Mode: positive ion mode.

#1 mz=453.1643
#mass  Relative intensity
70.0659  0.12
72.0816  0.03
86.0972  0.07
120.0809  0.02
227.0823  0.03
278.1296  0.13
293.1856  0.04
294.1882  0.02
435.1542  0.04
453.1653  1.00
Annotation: Fragments with one fitting formula: 120.0809 C8H10N+, 86.0972 C5H12N+, 72.0816 C4H10N+, 70.0659 C4H8N+. Possible markers: 120.0809 (phenylalanine immonium), 86.0972 (leucine or isoleucine immonium), 70.0659 (proline immonium). RT = 8.1 min

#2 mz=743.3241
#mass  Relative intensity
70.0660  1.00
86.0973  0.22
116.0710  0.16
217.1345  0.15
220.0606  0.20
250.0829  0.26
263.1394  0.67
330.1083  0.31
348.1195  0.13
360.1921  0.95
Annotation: Fragments with one fitting formula: 116.0710 C5H10NO2+, 86.0973 C5H12N+, 70.0660 C4H8N+. Possible markers: 86.0973 (leucine or isoleucine immonium), 70.0660 (proline immonium). RT = 8.1 min

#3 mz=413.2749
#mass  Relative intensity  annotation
70.0660  0.74  C4H8N+
86.0973  1.00  C5H12N+
116.0713  0.41  C5H10NO2+
157.1342  0.21  C8H17N2O+
183.0927  0.37  C12H11N2+
185.1292  0.43  C9H17N2O2+
213.1238  0.40  C10H17N2O3+
229.1556  0.23  C11H21N2O3+
268.1384  0.25
310.1925  0.23  C19H24N3O+
Annotation: Likely formula C20H36N4O5 ([M+H]+, ion C20H37N4O5+). RT = 8.1 min

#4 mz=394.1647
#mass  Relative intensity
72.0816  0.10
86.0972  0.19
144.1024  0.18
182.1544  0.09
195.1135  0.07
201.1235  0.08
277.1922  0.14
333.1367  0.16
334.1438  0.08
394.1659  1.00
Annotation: Fragments with one fitting formula: 144.1024 C7H14NO2+, 86.0972 C5H12N+, 72.0816 C4H10N+. Possible markers: 86.0972 (leucine or isoleucine immonium). RT = 8.1 min

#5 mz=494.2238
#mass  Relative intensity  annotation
70.0660  1.00  C4H8N+
72.0816  0.06  C4H10N+
86.0971  0.09  C5H12N+
110.0719  0.17  C5H8N3+
116.0708  0.06  C5H10NO2+
156.0774  0.28  C6H10N3O2+
235.1195  0.22
235.1454  0.08  C13H19N2O2+
253.1299  0.28
476.2146  0.05  C22H30N5O7+ loss of H2O
Annotation: Tentative composition C22H32N5O8+. RT = 8.1 min

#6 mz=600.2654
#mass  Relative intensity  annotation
70.0660  0.75  C4H8N+
86.0973  0.09  C5H12N+
120.0814  0.32  C8H10N+
199.1090  0.05  C9H15N2O3+
209.0929  0.06  C10H13N2O3+
213.1246  0.07  C10H17N2O3+
217.1349  0.08  C13H17N2O+
227.1031  0.13  C10H15N2O4+
245.1134  1.00  C10H17N2O5+
392.1823  0.05  C19H26N3O6+
Annotation: Likely formula C29H37N5O9 ([M+H]+, ion C29H38N5O9+). RT = 8.1 min.
Possible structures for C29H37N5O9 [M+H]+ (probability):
- 0.15 O=C(O)CCC(NC(=O)C1CCCN1C(=O)C(Cc1ccccc1)NC(=O)C1CCCN1C(=O)C1CCC(=O)N1)C(=O)O (in silico)
- 0.85 something else

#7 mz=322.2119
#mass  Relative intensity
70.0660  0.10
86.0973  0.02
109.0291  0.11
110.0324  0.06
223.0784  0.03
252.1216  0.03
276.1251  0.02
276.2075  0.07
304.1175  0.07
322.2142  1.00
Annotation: Precursor loses CH2O2 to 276.2075. Tentative formulas, best first: C17H28N3O3+ 0.73. Top candidate: [M+H]+ of C17H27N3O3. If C17H28N3O3+: assigned ions: 276.2075 C16H26N3O+, 109.0291 C6H5O2+, 86.0973 C5H12N+, 70.0660 C4H8N+. RT = 8.1 min

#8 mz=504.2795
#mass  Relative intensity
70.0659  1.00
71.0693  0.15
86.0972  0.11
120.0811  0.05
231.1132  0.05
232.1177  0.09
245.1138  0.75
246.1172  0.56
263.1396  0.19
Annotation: Fragments with one fitting formula: 120.0811 C8H10N+, 86.0972 C5H12N+, 70.0659 C4H8N+. Possible markers: 70.0659 (proline immonium). RT = 8.1 min

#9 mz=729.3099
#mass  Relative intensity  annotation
70.0660  0.86  C4H8N+
86.0973  0.05  C5H12N+
217.1345  0.27  C13H17N2O+
227.1027  0.09
245.1136  1.00  C10H17N2O5+
263.1393  0.10  C14H19N2O3+
264.1429  0.05
338.1353  0.11  C15H20N3O6+
360.1922  0.05
361.1957  0.05
Annotation: Tentative composition C34H45N6O12+. RT = 8.1 min

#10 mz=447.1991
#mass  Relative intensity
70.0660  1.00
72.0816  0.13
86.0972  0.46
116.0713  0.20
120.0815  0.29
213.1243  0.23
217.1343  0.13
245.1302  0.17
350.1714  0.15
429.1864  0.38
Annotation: Fragments with one fitting formula: 120.0815 C8H10N+, 116.0713 C5H10NO2+, 86.0972 C5H12N+, 72.0816 C4H10N+, 70.0660 C4H8N+. Possible markers: 120.0815 (phenylalanine immonium), 86.0972 (leucine or isoleucine immonium), 70.0660 (proline immonium). RT = 8.1 min

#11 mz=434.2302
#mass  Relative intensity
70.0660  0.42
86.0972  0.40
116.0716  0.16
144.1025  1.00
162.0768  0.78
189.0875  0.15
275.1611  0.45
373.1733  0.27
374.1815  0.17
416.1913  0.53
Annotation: Fragments with one fitting formula: 162.0768 C6H12NO4+, 144.1025 C7H14NO2+, 116.0716 C5H10NO2+, 86.0972 C5H12N+, 70.0660 C4H8N+. Possible markers: 86.0972 (leucine or isoleucine immonium), 70.0660 (proline immonium). RT = 8.1 min

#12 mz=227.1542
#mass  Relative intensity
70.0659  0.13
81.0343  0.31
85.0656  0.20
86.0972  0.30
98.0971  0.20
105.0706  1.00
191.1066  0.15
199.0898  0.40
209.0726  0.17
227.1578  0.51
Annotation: Fragments with one fitting formula: 105.0706 C8H9+, 98.0971 C6H12N+, 86.0972 C5H12N+, 70.0659 C4H8N+. Possible markers: 86.0972 (leucine or isoleucine immonium). RT = 8.1 min

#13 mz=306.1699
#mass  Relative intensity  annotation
120.0814  0.20  C8H10N+
204.1025  0.26  C12H14NO2+
215.1188  0.20
216.1030  0.23  C13H14NO2+ loss of C4H10O2
218.0814  0.20  C12H12NO3+ loss of C5H12O
246.1132  0.25  C14H16NO3+ loss of C3H8O
260.0918  0.19
261.1242  0.31
288.0874  0.25
306.1708  1.00  precursor
Annotation: Tentative composition C17H24NO4+. RT = 8.1 min.
Possible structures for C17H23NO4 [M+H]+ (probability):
- 0.20 Lunacridine, COc1c(CC(O)C(C)C)c(=O)n(C)c2c(OC)cccc12
- 0.05 CCOC(=O)C=C1NC(C)(C)Cc2cc(OC)c(OC)cc21
- 0.75 something else

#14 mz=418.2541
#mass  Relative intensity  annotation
70.0660  0.57  C4H8N+
86.0973  0.20  C5H12N+
98.0608  0.11  C5H8NO+
116.0712  0.15  C5H10NO2+
144.1023  0.08  C7H14NO2+
146.0817  0.28  C6H12NO3+
178.0869  0.97  C10H12NO2+
213.1241  1.00  C10H17N2O3+
259.1660  0.12  C12H23N2O4+
275.1399  0.17
Annotation: Tentative composition C19H36N3O7+. This ion alone may not settle the call. RT = 8.1 min

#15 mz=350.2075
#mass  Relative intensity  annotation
70.0660  0.13  C4H8N+
86.0973  0.44  C5H12N+
112.1128  0.08  C7H14N+
120.0814  0.08  C8H10N+
157.1342  0.19  C8H17N2O+
158.1182  1.00  C8H16NO2+
166.0869  0.15  C9H12NO2+
185.1292  0.08  C9H17N2O2+
192.1024  0.15  C11H14NO2+
237.1242  0.08  C12H17N2O3+
Annotation: Tentatively Ile-Ala-Phe, CCC(C)C(N)C(=O)NC(C)C(=O)NC(Cc1ccccc1)C(=O)O or a related isomer (C18H27N3O4, [M+H]+). RT = 8.1 min

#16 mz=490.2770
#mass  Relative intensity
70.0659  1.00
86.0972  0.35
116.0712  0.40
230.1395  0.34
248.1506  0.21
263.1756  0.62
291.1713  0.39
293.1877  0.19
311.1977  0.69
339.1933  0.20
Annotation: Fragments with one fitting formula: 116.0712 C5H10NO2+, 86.0972 C5H12N+, 70.0659 C4H8N+. Possible markers: 86.0972 (leucine or isoleucine immonium), 70.0659 (proline immonium). RT = 8.1 min

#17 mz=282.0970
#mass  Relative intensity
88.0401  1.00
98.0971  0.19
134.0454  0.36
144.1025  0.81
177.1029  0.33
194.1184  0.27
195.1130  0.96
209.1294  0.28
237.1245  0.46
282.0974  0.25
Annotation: Likely formula C13H15NO6 ([M+H]+, ion C13H16NO6+). RT = 8.1 min

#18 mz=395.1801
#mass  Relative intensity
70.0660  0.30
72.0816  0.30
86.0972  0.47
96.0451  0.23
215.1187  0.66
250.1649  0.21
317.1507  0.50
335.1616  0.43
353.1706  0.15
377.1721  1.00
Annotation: Precursor loses H2O to 377.1721, C2H2O to 353.1706, C2H4O2 to 335.1616, C6H12O6 to 215.1187. Fragments with one fitting formula: 96.0451 C5H6NO+, 86.0972 C5H12N+, 72.0816 C4H10N+, 70.0660 C4H8N+. Possible markers: 86.0972 (leucine or isoleucine immonium), 70.0660 (proline immonium). RT = 8.1 min

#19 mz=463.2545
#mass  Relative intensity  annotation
70.0660  0.96  C4H8N+
72.0817  0.22  C4H10N+
86.0972  0.37  C5H12N+
136.0398  0.25  C7H6NO2+
207.1134  1.00  C11H15N2O2+
235.1080  0.22  C12H15N2O3+
263.1397  0.38  C14H19N2O3+
277.1200  0.32  C14H17N2O4+
420.1689  0.22
463.2548  0.37  precursor
Annotation: Tentative composition C23H35N4O6+. This scan alone may not settle the call. RT = 8.1 min

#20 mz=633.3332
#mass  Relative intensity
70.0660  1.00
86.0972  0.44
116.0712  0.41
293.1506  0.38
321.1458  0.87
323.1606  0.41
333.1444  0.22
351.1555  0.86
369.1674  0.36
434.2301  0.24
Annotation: Fragments with one fitting formula: 116.0712 C5H10NO2+, 86.0972 C5H12N+, 70.0660 C4H8N+. Possible markers: 86.0972 (leucine or isoleucine immonium), 70.0660 (proline immonium). RT = 8.1 min

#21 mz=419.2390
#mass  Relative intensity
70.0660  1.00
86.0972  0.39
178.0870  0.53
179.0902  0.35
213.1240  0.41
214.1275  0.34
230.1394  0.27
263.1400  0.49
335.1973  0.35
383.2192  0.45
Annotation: Precursor loses 2 H2O to 383.2192. Fragments with one fitting formula: 86.0972 C5H12N+, 70.0660 C4H8N+. Possible markers: 86.0972 (leucine or isoleucine immonium), 70.0660 (proline immonium). RT = 8.1 min

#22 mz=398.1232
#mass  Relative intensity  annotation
70.0660  0.52  C4H8N+
72.0816  0.20  C4H10N+
86.0972  0.26  C5H12N+
116.0711  0.24  C5H10NO2+
239.1764  0.44
253.1552  0.27
281.1507  0.50
310.1082  0.38  C18H16NO4+ loss of C3H4O3
352.1190  0.20  C20H18NO5+ loss of CH2O2
356.1132  1.00  C19H18NO6+ loss of C2H2O
Annotation: Tentative composition C21H20NO7+. RT = 8.1 min

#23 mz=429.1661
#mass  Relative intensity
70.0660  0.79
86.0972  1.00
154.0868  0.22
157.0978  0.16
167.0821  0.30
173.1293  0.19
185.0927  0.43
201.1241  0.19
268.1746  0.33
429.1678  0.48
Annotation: Fragments with one fitting formula: 173.1293 C8H17N2O2+, 167.0821 C8H11N2O2+, 157.0978 C7H13N2O2+, 154.0868 C8H12NO2+, 86.0972 C5H12N+, 70.0660 C4H8N+. Possible markers: 86.0972 (leucine or isoleucine immonium), 70.0660 (proline immonium). RT = 8.1 min

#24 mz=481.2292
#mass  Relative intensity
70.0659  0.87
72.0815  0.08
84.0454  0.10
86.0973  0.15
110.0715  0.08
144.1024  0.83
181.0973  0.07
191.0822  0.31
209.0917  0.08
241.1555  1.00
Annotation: Fragments with one fitting formula: 144.1024 C7H14NO2+, 110.0715 C5H8N3+, 86.0973 C5H12N+, 84.0454 C4H6NO+, 72.0815 C4H10N+, 70.0659 C4H8N+. Possible markers: 86.0973 (leucine or isoleucine immonium), 70.0659 (proline immonium). RT = 8.1 min

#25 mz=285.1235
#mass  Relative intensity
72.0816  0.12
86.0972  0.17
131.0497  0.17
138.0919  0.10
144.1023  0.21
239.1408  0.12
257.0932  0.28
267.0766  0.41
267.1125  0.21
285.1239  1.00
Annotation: The ion is C16H17N2O3+. Possibly formed in the source. RT = 8.1 min

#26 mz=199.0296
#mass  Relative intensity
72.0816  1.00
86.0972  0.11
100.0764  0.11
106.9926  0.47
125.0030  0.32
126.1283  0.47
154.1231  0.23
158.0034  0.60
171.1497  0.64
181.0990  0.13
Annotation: Unknown. RT = 8.1 min

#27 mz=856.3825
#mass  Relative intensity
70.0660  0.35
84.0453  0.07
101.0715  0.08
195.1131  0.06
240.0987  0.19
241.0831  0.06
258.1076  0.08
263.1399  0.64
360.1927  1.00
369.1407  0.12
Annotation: Fragments with one fitting formula: 101.0715 C4H9N2O+, 84.0453 C4H6NO+, 70.0660 C4H8N+. Possible markers: 70.0660 (proline immonium). RT = 8.1 min

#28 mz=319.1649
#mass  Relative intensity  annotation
70.0660  0.17  C4H8N+
86.0972  0.15  C5H12N+
109.0291  0.07  C6H5O2+
186.0915  0.08  C12H12NO+
194.1187  0.08  C11H16NO2+
229.0985  0.07  C13H13N2O2+ loss of C4H10O2
230.0818  0.08  C13H12NO3+ loss of C4H11NO
273.1230  0.08
301.1194  0.11
319.1662  1.00  precursor
Annotation: Likely formula C17H22N2O4 ([M+H]+, ion C17H23N2O4+). RT = 8.1 min

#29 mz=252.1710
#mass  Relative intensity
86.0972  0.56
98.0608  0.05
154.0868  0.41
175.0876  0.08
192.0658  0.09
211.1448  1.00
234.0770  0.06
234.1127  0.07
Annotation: Tentative formulas, best first: C13H22N3O2+ 0.75. If C13H22N3O2+: main product ions: 211.1448 C11H19N2O2+, 175.0876 C10H11N2O+, 154.0868 C8H12NO2+, 98.0608 C5H8NO+, 86.0972 C5H12N+. RT = 8.1 min

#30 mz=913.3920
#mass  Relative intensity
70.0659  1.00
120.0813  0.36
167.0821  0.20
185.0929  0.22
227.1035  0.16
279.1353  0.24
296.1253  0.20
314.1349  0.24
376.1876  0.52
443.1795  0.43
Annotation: Fragments with one fitting formula: 167.0821 C8H11N2O2+, 120.0813 C8H10N+, 70.0659 C4H8N+. Possible markers: 120.0813 (phenylalanine immonium), 70.0659 (proline immonium). RT = 8.1 min

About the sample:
Source given for the study: cereal vinegar sediment (food)
Mass spectrometer: Q Exactive HF-X
Material: cereal vinegar sediment
Method: positive mode, HSS T3, Q Exactive HF-X
Extract: 80% methanol
Project: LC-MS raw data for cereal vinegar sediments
Tags: cereal vinegar sediment, LC-MS
